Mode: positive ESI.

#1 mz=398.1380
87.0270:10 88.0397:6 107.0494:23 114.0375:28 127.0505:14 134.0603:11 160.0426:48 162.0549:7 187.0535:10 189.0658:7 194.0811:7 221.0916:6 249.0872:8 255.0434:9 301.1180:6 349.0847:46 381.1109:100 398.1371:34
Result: Ion formula C17H24N3O6S+; adduct and structure open. Observed at 4.9 min.

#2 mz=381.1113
70.0658:9[C4H8N+] 87.0268:12[C4H7S+] 107.0494:35[C7H7O+] 114.0374:34[C5H8NS+] 127.0503:20[C5H7N2O2+] 133.0284:11[C8H5O2+] 134.0600:12[C8H8NO+] 160.0425:53[C6H10NO2S+] 162.0547:9[C9H8NO2+] 187.0533:11[C7H11N2O2S+] 189.0658:7[C10H9N2O2+] 194.0809:10[C10H12NO3+] 221.0914:7 243.0433:9[C9H11N2O4S+] 249.0864:12 255.0428:14 349.0846:87 381.1105:100[precursor]
Result: Likely formula C17H20N2O6S ([M+H]+, ion C17H21N2O6S+). (p = 0.99). Observed at 4.9 min.
Chance of each structure for C17H20N2O6S [M+H]+: COC1(NC(=O)COc2ccccc2)C(=O)N2C(C(=O)O)C(C)(C)SC21 14%; none of these 86%

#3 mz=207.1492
58.0659:100[C3H8N+] 84.9604:2 120.0808:22[C8H10N+ (C4H9NO lost)] 122.0969:2 148.0667:2 166.0862:5 174.9851:3 184.9692:8 190.0761:7 207.1495:14[precursor]
Result: [M+H]+ of C12H18N2O; best candidate, uncertain: Norlidocaine, CCNCC(=O)Nc1c(C)cccc1C. Likely class: Carboxylic acids and derivatives. (p = 0.59). Observed at 4.9 min.
Chance of each structure for C12H18N2O [M+H]+: Norlidocaine, CCNCC(=O)Nc1c(C)cccc1C 59%; none of these 41%

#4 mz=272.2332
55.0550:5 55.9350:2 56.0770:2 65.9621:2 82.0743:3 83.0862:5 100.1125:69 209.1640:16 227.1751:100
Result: Losses from the precursor: C2H7N to 227.1751. By mass alone: 100.1125 C6H14N+. Observed at 5.0 min.

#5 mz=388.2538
87.0445:5[C4H7O2+] 89.0602:82[C4H9O2+] 133.0859:34[C6H13O3+] 177.1117:8 371.2270:100 388.2537:33[precursor]
Result: Ion formula C16H38NO9+; adduct and structure open. Likely class: Organooxygen compounds. (p = 0.99). Observed at 5.0 min.

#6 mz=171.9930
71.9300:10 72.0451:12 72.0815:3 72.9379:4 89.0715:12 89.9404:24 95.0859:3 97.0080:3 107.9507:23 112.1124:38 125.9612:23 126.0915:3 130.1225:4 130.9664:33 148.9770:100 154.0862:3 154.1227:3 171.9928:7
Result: Reads as inorganic or metal-containing ion. (p = 0.80). Observed at 5.0 min.

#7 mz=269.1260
55.0548:4 57.0706:8[C4H9+] 68.0623:5 69.0703:4[C5H9+] 71.0861:6[C5H11+] 79.0546:5[C6H7+] 81.0704:9[C6H9+] 83.0859:4[C6H11+] 85.1016:3 93.0370:5 95.0857:7[C7H11+] 107.0857:3 109.1015:4 123.1167:3 182.0574:42[C10H9NNaO+ (C4H9NO lost)] 210.0524:100[C11H9NNaO2+ (C3H9N lost)] 251.2008:12 269.1255:78[precursor]
Result: Likely Hypaphorine, C[N+](C)(C)C(Cc1c[nH]c2ccccc12)C(=O)O (C14H18N2O2, [M+Na]+). (p = 0.75). Observed at 5.0 min.
Chance of each structure: Hypaphorine, C[N+](C)(C)C(Cc1c[nH]c2ccccc12)C(=O)O as [M+Na]+ 75%; 3-(1H-indol-3-yl)-2-(propylamino)propanoic acid, CCCNC(Cc1c[nH]c2ccccc12)C(=O)O as [M+Na]+ 7%; none of these 18%

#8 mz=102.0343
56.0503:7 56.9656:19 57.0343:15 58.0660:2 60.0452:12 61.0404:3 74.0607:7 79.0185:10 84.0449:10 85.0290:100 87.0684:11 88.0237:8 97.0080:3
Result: Unassigned. Observed at 5.0 min.

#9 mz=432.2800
87.0447:6[C4H7O2+] 89.0602:100[C4H9O2+] 133.0859:36[C6H13O3+] 177.1118:6[C8H17O4+] 415.2531:97 432.2796:85[precursor]
Result: Likely Nonaethylene glycol, OCCOCCOCCOCCOCCOCCOCCOCCOCCO (C18H38O10, [M+NH4]+). (p = 0.86). Observed at 5.0 min.
Chance of each structure for C18H38O10 [M+NH4]+: Nonaethylene glycol, OCCOCCOCCOCCOCCOCCOCCOCCOCCO 86%; none of these 14%

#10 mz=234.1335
57.0707:4 58.9958:4 72.0450:8[C3H6NO+] 84.0814:7[C5H10N+] 85.0653:5[C5H9O+] 88.0398:11[C3H6NO2+] 103.0756:4 104.0710:100[C4H10NO2+] 124.0758:6[C7H10NO+] 130.0500:5[C5H8NO3+] 130.0865:4[C6H12NO2+] 145.0681:5 184.0966:7[C9H14NO3+ (CH6O2 lost)] 188.0738:18 198.1122:4[C10H16NO3+ (2 H2O lost)] 202.1071:11[C9H16NO4+ (CH4O lost)] 216.1227:13 234.1320:23[precursor]
Result: [M+H]+ of C10H19NO5; best candidate, uncertain: Methyl pantothenate, COC(=O)CCNC(=O)C(O)C(C)(C)CO. Likely class: Carboxylic acids and derivatives. (p = 0.63). Observed at 5.0 min.
Chance of each structure for C10H19NO5 [M+H]+: Methyl pantothenate, COC(=O)CCNC(=O)C(O)C(C)(C)CO 63%; none of these 37%

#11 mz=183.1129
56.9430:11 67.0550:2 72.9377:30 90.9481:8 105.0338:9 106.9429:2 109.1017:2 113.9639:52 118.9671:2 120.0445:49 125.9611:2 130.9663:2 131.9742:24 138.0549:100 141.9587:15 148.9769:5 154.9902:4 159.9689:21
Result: Ion formula probably C9H15N2O2+. This ion alone may not settle the call. Some main peaks are unassigned, so the spectrum may be mixed. Observed at 5.0 min.

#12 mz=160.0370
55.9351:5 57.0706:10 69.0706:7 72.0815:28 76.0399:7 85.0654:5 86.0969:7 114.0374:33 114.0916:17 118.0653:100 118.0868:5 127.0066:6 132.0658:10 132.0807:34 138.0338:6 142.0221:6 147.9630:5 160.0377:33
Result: By mass alone: 76.0399 C2H6NO2+. Observed at 5.0 min.

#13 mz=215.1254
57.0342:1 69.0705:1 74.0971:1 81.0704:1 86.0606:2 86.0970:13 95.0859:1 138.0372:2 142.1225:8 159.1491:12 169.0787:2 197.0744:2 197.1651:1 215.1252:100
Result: By mass alone: 86.0970 C5H12N+. Often a marker: 86.0970 (leucine or isoleucine immonium); isomers are possible. Observed at 5.1 min.

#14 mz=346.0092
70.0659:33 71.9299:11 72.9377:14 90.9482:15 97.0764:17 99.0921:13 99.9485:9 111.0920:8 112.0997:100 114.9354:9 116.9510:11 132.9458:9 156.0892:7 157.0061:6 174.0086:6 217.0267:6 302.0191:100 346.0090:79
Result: Likely iron adduct ion: FeC10H14N2O8+. (p = 0.67). Observed at 5.1 min.

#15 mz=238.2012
57.0343:8[C3H5O+] 59.0499:100[C3H7O+] 86.0967:12 87.1002:13 95.0861:7[C7H11+] 96.9530:12 99.8793:6 111.0301:6 117.0909:36[C6H13O2+] 155.0991:6 193.1433:38[C9H21O4+ (C2H7N lost)] 198.0003:9
Result: Likely formula C11H24O4 ([M+NH4]+, ion C11H28NO4+). Likely class: Organooxygen compounds. (p = 0.76). Observed at 5.1 min.

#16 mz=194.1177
58.0659:17[C3H8N+] 59.0499:15[C3H7O+] 60.0533:7 82.9336:2 107.0494:8[C7H7O+ (C4H9NO lost)] 108.9610:2 109.9589:3 135.0440:64[C8H7O2+ (C3H9N lost)] 138.0662:2 141.9701:5 149.0598:2 170.9725:4 176.0707:1 194.1174:100[precursor]
Result: [M]+ of C11H16NO2; best candidate, uncertain: (4-carboxyphenyl)methyl-trimethylazanium, C[N+](C)(C)Cc1ccc(C(=O)O)cc1. (p = 0.54). Observed at 5.1 min.
Chance of each structure for C11H16NO2 [M]+: (4-carboxyphenyl)methyl-trimethylazanium, C[N+](C)(C)Cc1ccc(C(=O)O)cc1 54%; (3-carboxyphenyl)methyl-trimethylazanium, C[N+](C)(C)Cc1cccc(C(=O)O)c1 6%; none of these 40%

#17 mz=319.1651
60.0816:11[C3H10N+] 85.0290:83[C4H5O2+] 130.0651:72[C9H8N+] 144.1019:4[C7H14NO2+] 176.0704:14[C10H10NO2+] 260.0916:6 319.1648:100[precursor]
Result: [M+H]+ of C17H22N2O4; best candidate, uncertain: C[N+](C)(C)CC(CC(=O)[O-])OC(=O)Cc1c[nH]c2ccccc12. (p = 0.62). Observed at 5.1 min.
Chance of each structure for C17H22N2O4 [M+H]+: C[N+](C)(C)CC(CC(=O)[O-])OC(=O)Cc1c[nH]c2ccccc12 62%; none of these 38%

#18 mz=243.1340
69.0706:22[C5H9+] 81.0708:4 83.0608:5[C4H7N2+] 84.0450:100[C4H6NO+] 86.0970:99[C5H12N+] 95.0861:4[C7H11+] 97.0653:6[C6H9O+] 101.0715:4[C4H9N2O+] 114.0917:9[C6H12NO+] 129.0658:38[C5H9N2O2+] 130.0499:64[C5H8NO3+] 132.1019:38[C6H14NO2+] 147.0765:11[C5H11N2O3+ (C6H8O lost)] 169.1340:4 197.1283:84[C10H17N2O2+ (CH2O2 lost)] 225.1237:3 226.1087:4[C11H16NO4+ (NH3 lost)] 243.1350:28[precursor]
Result: Likely formula C11H18N2O4 ([M+H]+, ion C11H19N2O4+). Likely class: Carboxylic acids and derivatives. (p = 0.81). Observed at 5.1 min.
Chance of each structure for C11H18N2O4 [M+H]+: 3-(5-butan-2-yl-3,6-dioxopiperazin-2-yl)propanoic acid, CCC(C)C1NC(=O)C(CCC(=O)O)NC1=O 7%; PyroglutamylIsoleucine, CCC(C)C(NC(=O)C1CCC(=O)N1)C(=O)O 6%; Pyroglutamylleucine, CC(C)CC(NC(=O)C1CCC(=O)N1)C(=O)O 5%; none of these 82%

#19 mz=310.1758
83.0610:5[C4H7N2+] 84.0449:31[C4H6NO+] 91.0546:17[C7H7+] 101.0715:2 129.0659:13[C5H9N2O2+] 130.0499:100[C5H8NO3+] 136.0756:14[C8H10NO+] 147.0762:10[C5H11N2O3+] 247.1066:6 248.0911:11 265.1179:75
Result: Likely formula C15H20N2O4 ([M+NH4]+, ion C15H24N3O4+). (p = 0.81). Observed at 5.1 min.
Chance of each structure for C15H20N2O4 [M+NH4]+: Phenyl-butyryl-glutamine, NC(=O)CCC(NC(=O)CCCc1ccccc1)C(=O)O 14%; none of these 86%

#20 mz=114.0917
68.0501:12[C4H6N+ (C2H6O lost)] 69.0705:4[C5H9+ (CH3NO lost)] 70.0658:5[C4H8N+ (C2H4O lost)] 72.0451:1[C3H6NO+ (C3H6 lost)] 72.0814:2[C4H10N+ (C2H2O lost)] 72.9378:7 73.0474:3 79.0550:3[C6H7+ (H2O + NH3 lost)] 86.0607:3[C4H8NO+ (C2H4 lost)] 86.0717:6 86.0971:2[C5H12N+ (CO lost)] 87.0446:2 90.9483:3 91.0013:2 91.0578:8 96.0810:2[C6H10N+ (H2O lost)] 104.0821:1 114.0916:100[precursor]
Result: [M+H]+ of C6H11NO; best candidate, uncertain: Caprolactam, OC1=NCCCCC1. (p = 0.63). Observed at 5.1 min.
Chance of each structure for C6H11NO [M+H]+: Caprolactam, OC1=NCCCCC1 63%; none of these 37%

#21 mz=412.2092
60.0815:12[C3H10N+] 67.0549:6[C5H7+] 71.0735:4 86.0969:36[C5H12N+] 104.1073:79[C5H14NO+] 109.1014:6[C8H13+] 124.9998:18[C2H6O4P+] 184.0732:72[C5H15NO4P+] 229.1427:3 394.1994:5[C17H33NO7P+ (H2O lost)] 412.2086:100[precursor]
Result: Tentatively the lipid LPC 9:1;O (C17H34NO8P, [M+H]+). (p = 0.76). Observed at 5.2 min.

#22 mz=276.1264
56.0502:5[C3H6N+] 58.9958:7[C2H3S+] 67.0548:4[C5H7+] 69.0705:5[C5H9+] 86.0063:7[C3H4NS+] 86.9903:6[C3H3OS+] 93.0703:10[C7H9+] 97.0110:11[C5H5S+] 109.1014:6[C8H13+] 132.0115:10[C4H6NO2S+] 137.0962:4[C9H13O+] 154.1228:13[C9H16NO+] 172.1331:5[C9H18NO2+] 212.1100:14 230.1199:10 258.1156:12 259.1000:5[C12H19O4S+ (NH3 lost)] 276.1261:100[precursor]
Result: Ion formula C12H22NO4S+; adduct and structure open. (p = 1.00). Observed at 5.2 min.

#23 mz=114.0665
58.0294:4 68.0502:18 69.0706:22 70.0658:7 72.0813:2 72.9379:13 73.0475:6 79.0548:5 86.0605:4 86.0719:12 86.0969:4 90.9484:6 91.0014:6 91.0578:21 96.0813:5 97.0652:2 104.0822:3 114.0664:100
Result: Ion formula C4H8N3O+; adduct and structure open. A better scan would help confirm this. Observed at 5.2 min.

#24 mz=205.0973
118.0653:18[C8H8N+ (C3H5NO2 lost)] 130.0652:3 132.0807:7[C9H10N+ (C2H3NO2 lost)] 142.0650:3 143.0730:2 144.0806:15[C10H10N+ (CH3NO2 lost)] 146.0599:71[C9H8NO+ (C2H5NO lost)] 159.0916:9[C10H11N2+ tryptophan immonium] 170.0602:5[C11H8NO+ (H2O + NH3 lost)] 188.0704:100[C11H10NO2+ (NH3 lost)] 205.0978:2[precursor]
Result: Likely Tryptophan, NC(Cc1c[nH]c2ccccc12)C(=O)O (C11H12N2O2, [M+H]+). (p = 0.83). Observed at 5.2 min.
Chance of each structure for C11H12N2O2 [M+H]+: Tryptophan, NC(Cc1c[nH]c2ccccc12)C(=O)O 83%; none of these 17%

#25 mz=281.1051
60.0816:95[C3H10N+] 67.0548:5[C5H7+] 69.0706:4 81.0705:6[C6H9+] 85.0289:3 95.0862:4[C7H11+] 97.1019:3 117.0573:4 123.1169:8[C9H15+] 143.0727:4 152.0263:7[C8H7ClN+] 176.0251:3 178.0413:3 180.0209:100[C9H7ClNO+] 208.1328:5 222.0314:79[C11H9ClNO2+ (C3H9N lost)] 257.9674:3 281.1047:43[precursor]
Result: Likely formula C14H18ClN2O2 ([M]+, ion C14H18ClN2O2+). (p = 0.82). Observed at 5.2 min.
Chance of each structure for C14H18ClN2O2 [M]+: C[N+](C)(C)C(Cc1c[nH]c2ccc(Cl)cc12)C(=O)O (in silico) 7%; C[N+](C)(C)C(Cc1c[nH]c2c(Cl)cccc12)C(=O)O (in silico) 5%; none of these 88%

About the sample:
Organism or sample type: Homo sapiens
Study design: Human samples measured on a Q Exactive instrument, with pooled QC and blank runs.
Sample metadata: method: Q Exactive
Study: data grenoble-08-06-2020-blabla
